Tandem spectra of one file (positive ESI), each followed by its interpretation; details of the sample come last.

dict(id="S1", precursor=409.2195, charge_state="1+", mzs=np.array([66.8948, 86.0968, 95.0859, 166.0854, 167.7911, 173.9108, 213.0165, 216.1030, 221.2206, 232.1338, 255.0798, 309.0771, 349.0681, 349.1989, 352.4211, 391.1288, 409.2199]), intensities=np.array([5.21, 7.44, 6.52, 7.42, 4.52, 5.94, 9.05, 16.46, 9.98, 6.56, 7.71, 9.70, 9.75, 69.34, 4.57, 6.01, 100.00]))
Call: Fragments with one fitting formula: 95.0859 C7H11+, 86.0968 C5H12N+. Observed at 11.8 min.

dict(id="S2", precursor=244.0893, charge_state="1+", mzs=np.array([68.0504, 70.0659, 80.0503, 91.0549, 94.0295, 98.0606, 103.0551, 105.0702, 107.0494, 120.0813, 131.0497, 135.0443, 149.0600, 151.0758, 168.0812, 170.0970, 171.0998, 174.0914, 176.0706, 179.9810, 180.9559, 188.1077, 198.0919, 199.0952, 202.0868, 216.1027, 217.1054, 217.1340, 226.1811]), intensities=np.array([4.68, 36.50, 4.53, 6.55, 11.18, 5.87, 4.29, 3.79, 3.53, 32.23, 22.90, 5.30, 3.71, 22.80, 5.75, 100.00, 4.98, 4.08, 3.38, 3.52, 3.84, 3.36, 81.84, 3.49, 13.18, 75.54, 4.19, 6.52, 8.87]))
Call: Fragments with one fitting formula: 170.0970 C12H12N+, 91.0549 C7H7+. Observed at 11.8 min.

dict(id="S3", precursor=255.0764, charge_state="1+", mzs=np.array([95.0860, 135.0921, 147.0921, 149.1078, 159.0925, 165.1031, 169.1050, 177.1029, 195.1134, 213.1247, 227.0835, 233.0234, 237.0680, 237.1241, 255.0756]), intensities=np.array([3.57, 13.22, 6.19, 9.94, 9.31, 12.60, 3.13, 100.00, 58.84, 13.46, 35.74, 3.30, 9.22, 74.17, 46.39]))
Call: Ion formula probably C14H11N2O3+. The call may need more than this one scan. Much of the strong signal is not assigned to this ion. Observed at 11.8 min.

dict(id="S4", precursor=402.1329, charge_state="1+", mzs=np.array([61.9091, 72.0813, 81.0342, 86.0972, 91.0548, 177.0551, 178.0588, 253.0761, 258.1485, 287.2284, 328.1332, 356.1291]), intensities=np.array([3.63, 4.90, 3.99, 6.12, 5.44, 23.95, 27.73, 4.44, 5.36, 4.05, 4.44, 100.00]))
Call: Precursor loses CH2O2 to 356.1291. Ranked ion formulas (unconfirmed): C16H24N3O7S+, score 0.87. If right, neutral C16H23N3O7S, [M+H]+. If C16H24N3O7S+: assigned ions: 356.1291 C15H22N3O5S+, 328.1332 C14H22N3O4S+, 253.0761 C9H17O6S+, 177.0551 C10H9O3+, 91.0548 C7H7+, 86.0972 C5H12N+, 72.0813 C4H10N+. Observed at 11.8 min.

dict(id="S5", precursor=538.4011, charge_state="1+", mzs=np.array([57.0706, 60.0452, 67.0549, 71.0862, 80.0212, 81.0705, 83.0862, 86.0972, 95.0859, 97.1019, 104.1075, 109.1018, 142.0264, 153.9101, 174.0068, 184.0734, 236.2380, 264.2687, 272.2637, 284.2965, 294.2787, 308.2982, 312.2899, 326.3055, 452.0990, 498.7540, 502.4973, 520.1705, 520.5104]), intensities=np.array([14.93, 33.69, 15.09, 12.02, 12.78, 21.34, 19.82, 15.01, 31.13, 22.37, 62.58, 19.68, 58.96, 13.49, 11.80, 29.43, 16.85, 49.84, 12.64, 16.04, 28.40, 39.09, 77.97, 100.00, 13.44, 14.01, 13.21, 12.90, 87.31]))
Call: Fragments with one fitting formula: 109.1018 C8H13+, 104.1075 C5H14NO+, 97.1019 C7H13+, 95.0859 C7H11+, 86.0972 C5H12N+, 83.0862 C6H11+, 81.0705 C6H9+, 71.0862 C5H11+, 67.0549 C5H7+, 60.0452 C2H6NO+, 57.0706 C4H9+. Possible markers: 104.1075 (choline). Observed at 11.8 min.

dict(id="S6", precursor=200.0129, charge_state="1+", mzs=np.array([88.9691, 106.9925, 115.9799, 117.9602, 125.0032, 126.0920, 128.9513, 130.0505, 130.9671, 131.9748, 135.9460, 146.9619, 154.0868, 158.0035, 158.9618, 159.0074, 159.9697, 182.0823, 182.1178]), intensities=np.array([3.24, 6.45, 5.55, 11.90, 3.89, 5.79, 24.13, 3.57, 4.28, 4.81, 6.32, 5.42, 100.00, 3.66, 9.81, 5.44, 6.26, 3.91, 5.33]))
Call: No annotation. Observed at 11.8 min.

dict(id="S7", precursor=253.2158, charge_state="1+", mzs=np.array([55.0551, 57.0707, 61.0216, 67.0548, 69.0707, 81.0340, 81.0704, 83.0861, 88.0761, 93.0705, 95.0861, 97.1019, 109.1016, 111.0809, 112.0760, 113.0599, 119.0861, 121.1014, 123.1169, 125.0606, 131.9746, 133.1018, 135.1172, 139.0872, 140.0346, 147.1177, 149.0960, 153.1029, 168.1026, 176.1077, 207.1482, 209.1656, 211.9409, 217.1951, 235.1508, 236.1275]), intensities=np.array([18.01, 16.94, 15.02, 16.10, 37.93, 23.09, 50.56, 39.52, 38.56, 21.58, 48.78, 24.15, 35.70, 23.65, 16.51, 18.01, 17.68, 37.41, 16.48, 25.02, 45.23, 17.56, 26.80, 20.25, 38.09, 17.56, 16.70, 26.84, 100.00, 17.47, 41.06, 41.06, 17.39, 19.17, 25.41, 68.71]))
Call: Ion formula probably C16H29O2+. The call may need more than this one scan. Observed at 11.8 min.

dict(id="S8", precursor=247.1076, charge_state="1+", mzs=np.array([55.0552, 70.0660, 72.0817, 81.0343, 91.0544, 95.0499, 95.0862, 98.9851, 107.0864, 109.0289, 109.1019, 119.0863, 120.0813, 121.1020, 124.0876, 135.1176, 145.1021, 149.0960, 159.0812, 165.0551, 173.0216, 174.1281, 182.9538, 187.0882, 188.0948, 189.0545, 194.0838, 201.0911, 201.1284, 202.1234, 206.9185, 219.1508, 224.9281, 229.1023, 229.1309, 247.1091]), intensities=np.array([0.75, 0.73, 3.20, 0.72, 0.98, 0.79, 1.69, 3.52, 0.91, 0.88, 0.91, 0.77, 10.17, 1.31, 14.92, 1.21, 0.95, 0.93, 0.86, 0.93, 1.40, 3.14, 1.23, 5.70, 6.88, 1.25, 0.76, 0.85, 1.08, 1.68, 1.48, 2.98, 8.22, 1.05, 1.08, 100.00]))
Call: Precursor loses C2H4O2 to 187.0882. Fragments with one fitting formula: 145.1021 C11H13+, 124.0876 C6H10N3+, 121.1020 C9H13+, 120.0813 C8H10N+, 119.0863 C9H11+, 109.1019 C8H13+, 109.0289 C6H5O2+, 107.0864 C8H11+, 95.0862 C7H11+, 95.0499 C6H7O+, 91.0544 C7H7+, 72.0817 C4H10N+. Possible markers: 120.0813 (phenylalanine immonium). Observed at 11.8 min.

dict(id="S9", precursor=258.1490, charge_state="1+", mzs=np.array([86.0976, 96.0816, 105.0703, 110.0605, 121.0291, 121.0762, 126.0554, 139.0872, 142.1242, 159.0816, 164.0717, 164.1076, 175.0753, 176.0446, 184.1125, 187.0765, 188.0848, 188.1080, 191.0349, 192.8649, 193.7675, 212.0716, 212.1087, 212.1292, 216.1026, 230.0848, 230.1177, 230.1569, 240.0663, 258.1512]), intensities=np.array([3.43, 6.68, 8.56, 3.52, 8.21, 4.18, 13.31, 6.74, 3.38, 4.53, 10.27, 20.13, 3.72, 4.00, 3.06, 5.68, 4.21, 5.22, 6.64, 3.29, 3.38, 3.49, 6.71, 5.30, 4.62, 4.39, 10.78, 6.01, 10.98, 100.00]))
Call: Ion formula probably C16H20NO2+. Observed at 11.8 min.
Peaks: m/z 258.1512 precursor | m/z 230.1177 C14H16NO2+ loss of C2H4 | m/z 216.1026 C13H14NO2+ loss of C3H6 | m/z 212.1087 C14H14NO+ loss of C2H6O | m/z 188.1080 C12H14NO+ loss of C4H6O | m/z 188.0848 C12H12O2+• | m/z 187.0765 C12H11O2+ loss of C4H9N | m/z 184.1125 C13H14N+ loss of C3H6O2 | m/z 175.0753 C11H11O2+ loss of C5H9N | m/z 164.1076 C10H14NO+ loss of C6H6O | m/z 164.0717 C9H10NO2+ loss of C7H10 | m/z 159.0816 C11H11O+ loss of C5H9NO | m/z 142.1242 C8H16NO+ loss of C8H4O | m/z 126.0554 C6H8NO2+ loss of C10H12 | m/z 121.0291 C7H5O2+ loss of C9H15N | m/z 110.0605 C6H8NO+ loss of C10H12O | m/z 105.0703 C8H9+ loss of C8H11NO2 | m/z 96.0816 C6H10N+ loss of C10H10O2 | m/z 86.0976 C5H12N+ loss of C11H8O2

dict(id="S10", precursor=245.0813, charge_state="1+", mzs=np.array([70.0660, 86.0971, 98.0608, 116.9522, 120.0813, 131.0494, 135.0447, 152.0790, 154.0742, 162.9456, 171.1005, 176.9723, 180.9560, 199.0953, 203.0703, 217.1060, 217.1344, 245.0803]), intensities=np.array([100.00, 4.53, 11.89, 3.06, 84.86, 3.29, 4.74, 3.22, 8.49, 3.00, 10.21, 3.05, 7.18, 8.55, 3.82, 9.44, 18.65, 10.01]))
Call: Fragments with one fitting formula: 98.0608 C5H8NO+, 70.0660 C4H8N+. Possible markers: 70.0660 (proline immonium). Observed at 11.8 min.

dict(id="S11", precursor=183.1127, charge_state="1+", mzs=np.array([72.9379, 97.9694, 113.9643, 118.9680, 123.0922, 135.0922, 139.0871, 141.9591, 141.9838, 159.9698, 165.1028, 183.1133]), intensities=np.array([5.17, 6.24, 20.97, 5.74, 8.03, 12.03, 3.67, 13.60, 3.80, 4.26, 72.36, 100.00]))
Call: Ion formula probably C9H15N2O2+. Observed at 11.8 min.
Peaks: m/z 183.1133 precursor | m/z 165.1028 C9H13N2O+ loss of H2O | m/z 139.0871 C7H11N2O+ loss of C2H4O | m/z 135.0922 C8H11N2+ loss of CH4O2 | m/z 123.0922 C7H11N2+ loss of C2H4O2

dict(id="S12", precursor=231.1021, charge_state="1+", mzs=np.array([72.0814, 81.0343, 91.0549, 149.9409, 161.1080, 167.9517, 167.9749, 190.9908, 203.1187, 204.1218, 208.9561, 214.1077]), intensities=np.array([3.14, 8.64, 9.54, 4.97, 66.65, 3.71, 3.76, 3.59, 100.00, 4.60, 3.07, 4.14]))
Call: Fragments with one fitting formula: 161.1080 C10H13N2+, 91.0549 C7H7+, 81.0343 C5H5O+. Observed at 11.8 min.

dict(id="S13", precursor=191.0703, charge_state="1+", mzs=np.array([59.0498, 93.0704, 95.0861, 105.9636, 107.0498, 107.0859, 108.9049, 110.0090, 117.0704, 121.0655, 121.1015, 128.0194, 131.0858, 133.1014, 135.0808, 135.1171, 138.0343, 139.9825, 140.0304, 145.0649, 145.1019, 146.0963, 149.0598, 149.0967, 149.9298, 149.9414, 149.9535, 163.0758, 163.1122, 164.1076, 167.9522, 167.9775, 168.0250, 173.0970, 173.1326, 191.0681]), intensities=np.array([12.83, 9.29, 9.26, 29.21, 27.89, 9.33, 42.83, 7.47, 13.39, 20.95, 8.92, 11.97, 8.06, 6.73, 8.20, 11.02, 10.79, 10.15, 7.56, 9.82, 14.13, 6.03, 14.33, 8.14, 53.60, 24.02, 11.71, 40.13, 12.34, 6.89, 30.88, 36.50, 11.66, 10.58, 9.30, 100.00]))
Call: Precursor loses CO to 163.0758, C2H2O to 149.0598, CH2O2 to 145.0649, C2H2O3 to 117.0704. Fragments with one fitting formula: 135.0808 C9H11O+, 131.0858 C10H11+, 121.0655 C8H9O+, 117.0704 C9H9+, 107.0498 C7H7O+, 95.0861 C7H11+, 93.0704 C7H9+, 59.0498 C3H7O+. Observed at 11.8 min.

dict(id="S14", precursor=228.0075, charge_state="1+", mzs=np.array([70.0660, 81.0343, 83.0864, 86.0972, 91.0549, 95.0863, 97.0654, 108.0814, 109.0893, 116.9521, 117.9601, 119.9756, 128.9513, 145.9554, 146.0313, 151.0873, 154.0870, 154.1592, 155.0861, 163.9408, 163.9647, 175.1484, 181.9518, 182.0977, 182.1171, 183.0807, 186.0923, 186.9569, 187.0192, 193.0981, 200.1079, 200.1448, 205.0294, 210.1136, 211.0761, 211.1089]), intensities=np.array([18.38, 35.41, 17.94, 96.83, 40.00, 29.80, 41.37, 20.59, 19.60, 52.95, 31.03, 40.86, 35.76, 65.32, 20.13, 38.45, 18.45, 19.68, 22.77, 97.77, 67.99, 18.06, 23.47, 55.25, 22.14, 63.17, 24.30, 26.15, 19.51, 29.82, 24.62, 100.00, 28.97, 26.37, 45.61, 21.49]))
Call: Fragments with one fitting formula: 91.0549 C7H7+, 81.0343 C5H5O+. Possible markers: 91.0549 (benzyl or tropylium). Observed at 11.8 min.

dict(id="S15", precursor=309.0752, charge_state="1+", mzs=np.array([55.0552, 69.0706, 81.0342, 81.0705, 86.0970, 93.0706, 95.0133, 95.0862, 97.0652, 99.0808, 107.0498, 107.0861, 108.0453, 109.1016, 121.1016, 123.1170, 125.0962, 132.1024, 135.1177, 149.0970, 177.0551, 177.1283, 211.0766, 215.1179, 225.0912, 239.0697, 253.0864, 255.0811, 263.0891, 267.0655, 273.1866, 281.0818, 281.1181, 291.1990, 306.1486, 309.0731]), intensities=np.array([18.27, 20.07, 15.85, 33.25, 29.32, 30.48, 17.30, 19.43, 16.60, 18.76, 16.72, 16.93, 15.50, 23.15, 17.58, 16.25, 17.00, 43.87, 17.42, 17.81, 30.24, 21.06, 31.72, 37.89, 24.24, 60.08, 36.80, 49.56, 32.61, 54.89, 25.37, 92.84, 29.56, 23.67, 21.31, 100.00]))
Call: Precursor loses CO to 281.0818, C2H2O to 267.0655. Fragments with one fitting formula: 149.0970 C10H13O+, 132.1024 C6H14NO2+, 123.1170 C9H15+, 121.1016 C9H13+, 109.1016 C8H13+, 108.0453 C6H6NO+, 107.0861 C8H11+, 107.0498 C7H7O+, 99.0808 C6H11O+, 97.0652 C6H9O+, 95.0862 C7H11+, 95.0133 C5H3O2+, 93.0706 C7H9+, 86.0970 C5H12N+, 81.0705 C6H9+, 81.0342 C5H5O+, 69.0706 C5H9+. Possible markers: 86.0970 (leucine or isoleucine immonium). Observed at 11.8 min.

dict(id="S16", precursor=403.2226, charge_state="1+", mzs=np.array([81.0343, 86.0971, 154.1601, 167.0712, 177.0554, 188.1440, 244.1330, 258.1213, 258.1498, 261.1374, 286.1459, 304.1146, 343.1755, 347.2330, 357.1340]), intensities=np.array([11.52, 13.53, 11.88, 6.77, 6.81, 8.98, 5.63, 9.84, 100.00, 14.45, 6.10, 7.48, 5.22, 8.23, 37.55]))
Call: Fragments with one fitting formula: 167.0712 C9H11O3+, 154.1601 C10H20N+, 86.0971 C5H12N+, 81.0343 C5H5O+. Observed at 11.8 min.

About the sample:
Source given for the study: cereal vinegar sediment (food)
Acquired on: Q Exactive HF-X
Material: cereal vinegar sediment
Extract: 80% methanol
Method: positive mode, HSS T3, Q Exactive HF-X
Study: LC-MS raw data for cereal vinegar sediments
Accession: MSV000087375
